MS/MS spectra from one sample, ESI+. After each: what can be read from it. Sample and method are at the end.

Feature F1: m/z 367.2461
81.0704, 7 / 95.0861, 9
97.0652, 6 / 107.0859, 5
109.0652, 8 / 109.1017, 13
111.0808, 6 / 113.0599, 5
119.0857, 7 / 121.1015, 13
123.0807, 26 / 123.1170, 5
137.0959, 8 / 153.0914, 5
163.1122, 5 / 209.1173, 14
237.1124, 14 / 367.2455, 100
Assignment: Candidate ion formulas, none certain: C21H35O5+ (100% of fragment height). Under C21H35O5+: assigned ions: 237.1124 C13H17O4+, 209.1173 C12H17O3+, 163.1122 C11H15O+, 153.0914 C9H13O2+, 123.1170 C9H15+, 119.0857 C9H11+, 113.0599 C6H9O2+, 111.0808 C7H11O+, 109.1017 C8H13+, 109.0652 C7H9O+, 107.0859 C8H11+, 97.0652 C6H9O+, 95.0861 C7H11+, 81.0704 C6H9+. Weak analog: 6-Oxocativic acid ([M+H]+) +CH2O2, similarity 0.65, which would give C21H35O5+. Elutes at 9.9 min.

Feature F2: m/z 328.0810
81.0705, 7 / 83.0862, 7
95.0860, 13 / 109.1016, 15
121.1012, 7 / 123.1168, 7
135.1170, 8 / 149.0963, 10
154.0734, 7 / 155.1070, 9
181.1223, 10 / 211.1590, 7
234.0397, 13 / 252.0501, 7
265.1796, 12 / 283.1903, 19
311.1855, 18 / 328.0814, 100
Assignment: Small ions: 123.1168 C9H15+, 109.1016 C8H13+, 95.0860 C7H11+, 83.0862 C6H11+, 81.0705 C6H9+. Elutes at 10.2 min.

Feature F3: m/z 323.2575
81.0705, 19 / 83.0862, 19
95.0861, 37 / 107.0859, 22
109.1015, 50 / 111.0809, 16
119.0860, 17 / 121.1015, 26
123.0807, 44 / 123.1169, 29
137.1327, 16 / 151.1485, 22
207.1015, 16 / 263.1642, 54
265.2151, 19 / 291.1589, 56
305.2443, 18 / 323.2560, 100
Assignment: Small ions: 151.1485 C11H19+, 137.1327 C10H17+, 123.1169 C9H15+, 119.0860 C9H11+, 109.1015 C8H13+, 107.0859 C8H11+, 95.0861 C7H11+, 83.0862 C6H11+, 81.0705 C6H9+. Elutes at 10.1 min.

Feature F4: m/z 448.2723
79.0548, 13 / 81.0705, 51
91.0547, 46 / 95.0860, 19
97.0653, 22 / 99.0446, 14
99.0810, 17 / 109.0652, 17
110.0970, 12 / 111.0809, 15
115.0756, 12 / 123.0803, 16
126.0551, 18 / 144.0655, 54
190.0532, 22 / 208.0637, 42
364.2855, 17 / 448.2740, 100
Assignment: Small ions: 144.0655 C6H10NO3+, 110.0970 C7H12N+, 95.0860 C7H11+, 91.0547 C7H7+, 81.0705 C6H9+, 79.0548 C6H7+. Often a marker: 91.0547 (benzyl or tropylium); isomers are possible. Candidate ion formulas, none certain: C22H42NO6S+ (100% of fragment height). Elutes at 10.0 min.

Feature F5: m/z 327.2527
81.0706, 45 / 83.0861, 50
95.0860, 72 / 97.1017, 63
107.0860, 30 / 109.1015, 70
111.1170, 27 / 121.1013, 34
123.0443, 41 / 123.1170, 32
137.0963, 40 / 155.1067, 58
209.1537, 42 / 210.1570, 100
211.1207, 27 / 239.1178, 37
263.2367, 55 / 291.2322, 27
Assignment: Likely formula C19H34O4 ([M+H]+, ion C19H35O4+). Elutes at 10.1 min.
Assigned peaks: 291.2322 C19H31O2+ (2 H2O lost); 263.2367 C18H31O+ (CH2O2 + H2O lost); 209.1537 C13H21O2+ (C6H14O2 lost); 155.1067 C9H15O2+ (C10H20O2 lost); 123.1170 C9H15+; 123.0443 C7H7O2+; 111.1170 C8H15+; 109.1015 C8H13+; 107.0860 C8H11+; 97.1017 C7H13+; 95.0860 C7H11+; 83.0861 C6H11+; 81.0706 C6H9+

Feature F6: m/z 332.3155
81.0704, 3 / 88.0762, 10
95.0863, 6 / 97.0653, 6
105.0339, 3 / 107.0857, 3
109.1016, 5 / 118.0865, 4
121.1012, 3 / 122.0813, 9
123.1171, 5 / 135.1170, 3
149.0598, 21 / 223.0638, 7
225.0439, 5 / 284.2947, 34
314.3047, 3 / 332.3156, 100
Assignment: Small ions: 123.1171 C9H15+, 122.0813 C4H12NO3+, 118.0865 C5H12NO2+, 109.1016 C8H13+, 107.0857 C8H11+, 95.0863 C7H11+, 88.0762 C4H10NO+, 81.0704 C6H9+. Elutes at 10.0 min.

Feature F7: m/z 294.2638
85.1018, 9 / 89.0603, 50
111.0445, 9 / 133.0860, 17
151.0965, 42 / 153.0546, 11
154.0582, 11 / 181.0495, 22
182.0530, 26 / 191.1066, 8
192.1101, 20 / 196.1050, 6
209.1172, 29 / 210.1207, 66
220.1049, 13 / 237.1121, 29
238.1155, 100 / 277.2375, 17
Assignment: Likely formula C15H32O4 ([M+NH4]+, ion C15H36NO4+). Some main peaks are unassigned, so the spectrum may be mixed. Elutes at 10.0 min.

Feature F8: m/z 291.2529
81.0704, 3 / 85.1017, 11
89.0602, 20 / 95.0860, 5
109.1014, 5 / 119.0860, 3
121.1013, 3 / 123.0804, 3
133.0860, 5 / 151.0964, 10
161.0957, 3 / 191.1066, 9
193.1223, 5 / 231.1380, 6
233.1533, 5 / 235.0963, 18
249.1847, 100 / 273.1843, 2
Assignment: Likely formula C16H34O4 ([M+H]+, ion C16H35O4+). Some main peaks are unassigned, so the spectrum may be mixed. Elutes at 10.1 min.

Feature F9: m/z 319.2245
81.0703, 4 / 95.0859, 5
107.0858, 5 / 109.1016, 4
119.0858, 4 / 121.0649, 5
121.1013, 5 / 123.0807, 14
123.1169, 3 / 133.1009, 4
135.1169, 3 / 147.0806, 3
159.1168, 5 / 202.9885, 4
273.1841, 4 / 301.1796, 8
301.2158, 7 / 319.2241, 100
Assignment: Neutral losses: H2O to 301.2158, C2H6O to 273.1841. Small ions: 135.1169 C10H15+, 133.1009 C10H13+, 123.1169 C9H15+, 119.0858 C9H11+, 109.1016 C8H13+, 107.0858 C8H11+, 95.0859 C7H11+, 81.0703 C6H9+. Elutes at 10.2 min.

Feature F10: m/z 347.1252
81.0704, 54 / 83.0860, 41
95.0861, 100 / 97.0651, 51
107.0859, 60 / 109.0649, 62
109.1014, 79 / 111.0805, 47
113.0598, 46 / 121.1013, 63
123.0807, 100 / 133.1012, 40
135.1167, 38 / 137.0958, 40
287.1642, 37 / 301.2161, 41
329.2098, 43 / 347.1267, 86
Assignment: Tentative composition C20H20NaO4+. Elutes at 10.2 min.
Assigned peaks: 347.1267 precursor; 135.1167 C10H15+; 133.1012 C10H13+; 113.0598 C6H9O2+; 111.0805 C7H11O+; 109.1014 C8H13+; 109.0649 C7H9O+; 107.0859 C8H11+; 97.0651 C6H9O+; 95.0861 C7H11+; 83.0860 C6H11+; 81.0704 C6H9+

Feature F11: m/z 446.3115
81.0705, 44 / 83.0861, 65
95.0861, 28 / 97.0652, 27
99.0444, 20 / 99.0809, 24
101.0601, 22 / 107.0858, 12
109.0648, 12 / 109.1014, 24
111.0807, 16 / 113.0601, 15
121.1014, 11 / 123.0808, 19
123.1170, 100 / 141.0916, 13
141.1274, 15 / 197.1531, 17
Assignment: Likely formula C23H40O7 ([M+NH4]+, ion C23H44NO7+). Elutes at 10.2 min.
Assigned peaks: 197.1531 C12H21O2+; 141.1274 C9H17O+; 141.0916 C8H13O2+; 123.1170 C9H15+; 113.0601 C6H9O2+; 111.0807 C7H11O+; 109.1014 C8H13+; 109.0648 C7H9O+; 107.0858 C8H11+; 101.0601 C5H9O2+; 99.0809 C6H11O+; 99.0444 C5H7O2+; 97.0652 C6H9O+; 95.0861 C7H11+; 83.0861 C6H11+; 81.0705 C6H9+

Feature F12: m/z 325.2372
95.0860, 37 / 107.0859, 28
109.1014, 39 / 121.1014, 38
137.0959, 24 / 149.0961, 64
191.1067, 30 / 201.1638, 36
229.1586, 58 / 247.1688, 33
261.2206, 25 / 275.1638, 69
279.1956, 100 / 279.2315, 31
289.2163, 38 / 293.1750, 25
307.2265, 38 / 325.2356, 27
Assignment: Likely formula C19H32O4 ([M+H]+, ion C19H33O4+). Elutes at 9.9 min.
Assigned peaks: 325.2356 precursor; 307.2265 C19H31O3+ (H2O lost); 289.2163 C19H29O2+ (2 H2O lost); 279.2315 C18H31O2+ (CH2O2 lost); 279.1956 C17H27O3+ (C2H6O lost); 261.2206 C18H29O+ (CH2O2 + H2O lost); 247.1688 C16H23O2+ (C3H10O2 lost); 229.1586 C16H21O+ (C3H12O3 lost); 149.0961 C10H13O+ (C9H20O3 lost); 109.1014 C8H13+; 107.0859 C8H11+; 95.0860 C7H11+

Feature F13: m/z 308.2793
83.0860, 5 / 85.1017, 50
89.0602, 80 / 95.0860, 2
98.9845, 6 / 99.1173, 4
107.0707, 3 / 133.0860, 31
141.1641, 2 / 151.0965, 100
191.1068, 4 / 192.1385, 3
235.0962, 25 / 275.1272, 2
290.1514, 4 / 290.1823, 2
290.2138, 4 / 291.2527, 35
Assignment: [M+NH4]+ of C16H34O4; a weak lead is 2-[2-(2-decoxyethoxy)ethoxy]ethanol, CCCCCCCCCCOCCOCCOCCO or something close to it. Likely class: Organooxygen compounds. Elutes at 10.1 min.
Assigned peaks: 291.2527 C16H35O4+ (NH3 lost); 151.0965 C6H15O4+ (C10H23N lost); 85.1017 C6H13+; 83.0860 C6H11+
Candidates for C16H34O4 [M+NH4]+, with the chance of each: 0.55 2-[2-(2-decoxyethoxy)ethoxy]ethanol, CCCCCCCCCCOCCOCCOCCO; 0.11 2-[2-[2-(8-methylnonoxy)ethoxy]ethoxy]ethanol, CC(C)CCCCCCCOCCOCCOCCO; 0.34 other

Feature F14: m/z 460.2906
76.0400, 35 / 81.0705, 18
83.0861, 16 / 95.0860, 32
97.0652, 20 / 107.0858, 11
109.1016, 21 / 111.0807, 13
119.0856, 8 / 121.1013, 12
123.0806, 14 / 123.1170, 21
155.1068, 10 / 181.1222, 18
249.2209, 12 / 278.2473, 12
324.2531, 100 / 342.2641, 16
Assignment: Likely formula C23H41NO8 ([M+H]+, ion C23H42NO8+). Likely class: Carboxylic acids and derivatives. Elutes at 10.1 min.
Assigned peaks: 342.2641 C19H36NO4+ (C4H6O4 lost); 324.2531 C19H34NO3+ (C4H8O5 lost); 278.2473 C18H32NO+ (C5H10O7 lost); 249.2209 C17H29O+; 181.1222 C11H17O2+; 155.1068 C9H15O2+; 123.1170 C9H15+; 119.0856 C9H11+; 111.0807 C7H11O+; 109.1016 C8H13+; 107.0858 C8H11+; 97.0652 C6H9O+; 95.0860 C7H11+; 83.0861 C6H11+; 81.0705 C6H9+; 76.0400 C2H6NO2+

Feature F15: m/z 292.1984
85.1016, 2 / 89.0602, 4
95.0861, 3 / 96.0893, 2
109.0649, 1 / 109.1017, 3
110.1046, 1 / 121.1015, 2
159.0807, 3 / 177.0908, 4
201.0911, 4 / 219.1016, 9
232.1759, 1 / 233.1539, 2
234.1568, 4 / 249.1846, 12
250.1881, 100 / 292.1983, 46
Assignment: Tentative composition C18H27O3+. What was isolated is the M+1 isotope of that ion. Elutes at 10.1 min.

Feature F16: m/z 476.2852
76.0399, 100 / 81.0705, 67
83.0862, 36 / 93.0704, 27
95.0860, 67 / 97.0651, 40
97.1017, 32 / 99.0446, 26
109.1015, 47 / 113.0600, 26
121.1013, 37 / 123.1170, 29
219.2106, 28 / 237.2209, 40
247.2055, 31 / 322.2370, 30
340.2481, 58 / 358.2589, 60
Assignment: Likely formula C23H41NO9 ([M+H]+, ion C23H42NO9+). Elutes at 10.1 min.
Assigned peaks: 358.2589 C19H36NO5+ (C4H6O4 lost); 340.2481 C19H34NO4+ (C4H8O5 lost); 322.2370 C19H32NO3+ (C4H10O6 lost); 247.2055 C17H27O+; 237.2209 C16H29O+; 219.2106 C16H27+; 123.1170 C9H15+; 113.0600 C6H9O2+; 109.1015 C8H13+; 99.0446 C5H7O2+; 97.1017 C7H13+; 97.0651 C6H9O+; 95.0860 C7H11+; 93.0704 C7H9+; 83.0862 C6H11+; 81.0705 C6H9+; 76.0399 C2H6NO2+

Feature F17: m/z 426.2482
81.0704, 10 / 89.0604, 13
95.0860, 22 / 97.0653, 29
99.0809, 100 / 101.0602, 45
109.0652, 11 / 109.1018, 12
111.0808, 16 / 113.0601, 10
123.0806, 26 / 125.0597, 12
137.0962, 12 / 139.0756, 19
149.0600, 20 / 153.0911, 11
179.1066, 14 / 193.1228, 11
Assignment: Likely formula C22H32O7 ([M+NH4]+, ion C22H36NO7+). Elutes at 9.9 min.
Assigned peaks: 193.1228 C12H17O2+; 179.1066 C11H15O2+; 153.0911 C9H13O2+; 149.0600 C9H9O2+; 139.0756 C8H11O2+; 125.0597 C7H9O2+; 113.0601 C6H9O2+; 111.0808 C7H11O+; 109.1018 C8H13+; 109.0652 C7H9O+; 101.0602 C5H9O2+; 99.0809 C6H11O+; 97.0653 C6H9O+; 95.0860 C7H11+; 89.0604 C4H9O2+; 81.0704 C6H9+

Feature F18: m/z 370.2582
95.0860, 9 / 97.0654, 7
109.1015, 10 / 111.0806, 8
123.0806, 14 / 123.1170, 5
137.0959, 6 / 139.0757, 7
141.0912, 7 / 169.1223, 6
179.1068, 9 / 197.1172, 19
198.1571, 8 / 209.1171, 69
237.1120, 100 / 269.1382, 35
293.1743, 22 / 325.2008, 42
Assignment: Tentative composition C20H36NO5+. Elutes at 10.0 min.
Assigned peaks: 325.2008 C18H29O5+ (C2H7N lost); 293.1743 C17H25O4+ (C3H11NO lost); 269.1382 C14H21O5+ (C6H15N lost); 209.1171 C12H17O3+ (C8H19NO2 lost); 197.1172 C11H17O3+ (C9H19NO2 lost); 179.1068 C11H15O2+ (C9H21NO3 lost); 169.1223 C10H17O2+; 141.0912 C8H13O2+; 139.0757 C8H11O2+; 123.1170 C9H15+; 111.0806 C7H11O+; 109.1015 C8H13+; 97.0654 C6H9O+; 95.0860 C7H11+

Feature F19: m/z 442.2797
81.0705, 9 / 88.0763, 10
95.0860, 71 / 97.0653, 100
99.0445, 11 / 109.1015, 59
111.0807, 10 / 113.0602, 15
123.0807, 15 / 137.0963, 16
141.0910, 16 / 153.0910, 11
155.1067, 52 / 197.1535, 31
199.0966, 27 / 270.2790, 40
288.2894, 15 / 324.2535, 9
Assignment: Tentative composition C23H40NO7+. Elutes at 10.2 min.
Assigned peaks: 324.2535 C19H34NO3+ (C4H6O4 lost); 270.2790 C17H36NO+ (C6H4O6 lost); 199.0966 C10H15O4+; 197.1535 C12H21O2+; 155.1067 C9H15O2+; 153.0910 C9H13O2+; 141.0910 C8H13O2+; 113.0602 C6H9O2+; 111.0807 C7H11O+; 109.1015 C8H13+; 99.0445 C5H7O2+; 97.0653 C6H9O+; 95.0860 C7H11+; 81.0705 C6H9+

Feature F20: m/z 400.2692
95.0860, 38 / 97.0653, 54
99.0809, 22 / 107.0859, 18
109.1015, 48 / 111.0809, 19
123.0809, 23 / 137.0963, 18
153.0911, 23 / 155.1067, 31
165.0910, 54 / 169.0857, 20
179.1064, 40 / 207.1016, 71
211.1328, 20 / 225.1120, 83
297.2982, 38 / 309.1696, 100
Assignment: Likely formula C21H34O6 ([M+NH4]+, ion C21H38NO6+). Elutes at 10.2 min.
Assigned peaks: 225.1120 C12H17O4+ (C9H21NO2 lost); 211.1328 C12H19O3+ (C9H19NO3 lost); 207.1016 C12H15O3+ (C9H23NO3 lost); 179.1064 C11H15O2+; 169.0857 C9H13O3+; 165.0910 C10H13O2+; 155.1067 C9H15O2+; 153.0911 C9H13O2+; 111.0809 C7H11O+; 109.1015 C8H13+; 107.0859 C8H11+; 99.0809 C6H11O+; 97.0653 C6H9O+; 95.0860 C7H11+

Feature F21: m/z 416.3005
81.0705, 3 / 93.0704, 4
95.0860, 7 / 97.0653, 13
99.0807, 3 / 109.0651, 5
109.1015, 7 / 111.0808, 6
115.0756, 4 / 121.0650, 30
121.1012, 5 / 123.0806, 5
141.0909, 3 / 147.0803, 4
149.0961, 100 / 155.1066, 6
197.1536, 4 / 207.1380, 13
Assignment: Tentative composition C22H42NO6+. Elutes at 10.0 min.
Assigned peaks: 207.1380 C13H19O2+; 155.1066 C9H15O2+; 149.0961 C10H13O+; 147.0803 C10H11O+; 121.0650 C8H9O+; 115.0756 C6H11O2+; 111.0808 C7H11O+; 109.1015 C8H13+; 109.0651 C7H9O+; 97.0653 C6H9O+; 95.0860 C7H11+; 93.0704 C7H9+

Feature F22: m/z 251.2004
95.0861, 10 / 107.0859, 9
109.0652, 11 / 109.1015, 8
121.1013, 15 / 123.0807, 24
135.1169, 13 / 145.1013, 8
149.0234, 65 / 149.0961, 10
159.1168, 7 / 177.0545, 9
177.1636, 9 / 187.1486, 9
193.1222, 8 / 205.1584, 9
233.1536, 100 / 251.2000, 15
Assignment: The ion is C16H27O2+. Elutes at 10.0 min.

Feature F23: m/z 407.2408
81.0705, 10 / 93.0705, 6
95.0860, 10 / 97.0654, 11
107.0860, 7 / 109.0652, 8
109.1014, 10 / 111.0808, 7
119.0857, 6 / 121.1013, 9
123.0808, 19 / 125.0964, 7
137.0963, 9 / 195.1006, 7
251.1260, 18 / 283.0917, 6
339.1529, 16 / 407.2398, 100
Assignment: Tentative composition C21H36NaO6+. This ion alone may not settle the call. Elutes at 9.9 min.
Assigned peaks: 407.2398 precursor; 251.1260 C12H20NaO4+ (C9H16O2 lost); 195.1006 C9H16NaO3+; 125.0964 C8H13O+; 119.0857 C9H11+; 111.0808 C7H11O+; 109.1014 C8H13+; 109.0652 C7H9O+; 107.0860 C8H11+; 97.0654 C6H9O+; 95.0860 C7H11+; 93.0705 C7H9+; 81.0705 C6H9+

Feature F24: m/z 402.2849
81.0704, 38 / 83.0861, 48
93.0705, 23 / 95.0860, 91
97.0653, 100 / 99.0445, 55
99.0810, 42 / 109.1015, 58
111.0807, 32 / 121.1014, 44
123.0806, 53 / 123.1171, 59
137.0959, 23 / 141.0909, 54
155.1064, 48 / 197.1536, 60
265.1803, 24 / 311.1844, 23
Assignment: Likely formula C21H36O6 ([M+NH4]+, ion C21H40NO6+). Elutes at 10.1 min.
Assigned peaks: 197.1536 C12H21O2+; 155.1064 C9H15O2+; 141.0909 C8H13O2+; 123.1171 C9H15+; 111.0807 C7H11O+; 109.1015 C8H13+; 99.0810 C6H11O+; 99.0445 C5H7O2+; 97.0653 C6H9O+; 95.0860 C7H11+; 93.0705 C7H9+; 83.0861 C6H11+; 81.0704 C6H9+

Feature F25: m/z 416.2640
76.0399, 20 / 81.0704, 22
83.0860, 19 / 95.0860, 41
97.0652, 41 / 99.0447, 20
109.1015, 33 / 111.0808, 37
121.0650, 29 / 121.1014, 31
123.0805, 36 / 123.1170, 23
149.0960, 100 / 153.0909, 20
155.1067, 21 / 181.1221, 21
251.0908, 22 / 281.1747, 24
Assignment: Tentative composition C21H38NO7+. Elutes at 10.1 min.
Assigned peaks: 281.1747 C16H25O4+ (C5H13NO3 lost); 181.1221 C11H17O2+; 155.1067 C9H15O2+; 153.0909 C9H13O2+; 149.0960 C10H13O+; 123.1170 C9H15+; 121.0650 C8H9O+; 111.0808 C7H11O+; 109.1015 C8H13+; 99.0447 C5H7O2+; 97.0652 C6H9O+; 95.0860 C7H11+; 83.0860 C6H11+; 81.0704 C6H9+

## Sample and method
MS platform: Q Exactive
This injection: run type: blank; method: IODA acquisition, positive mode
Study: IODA Seawater Metabolomics from California Redtide 2020
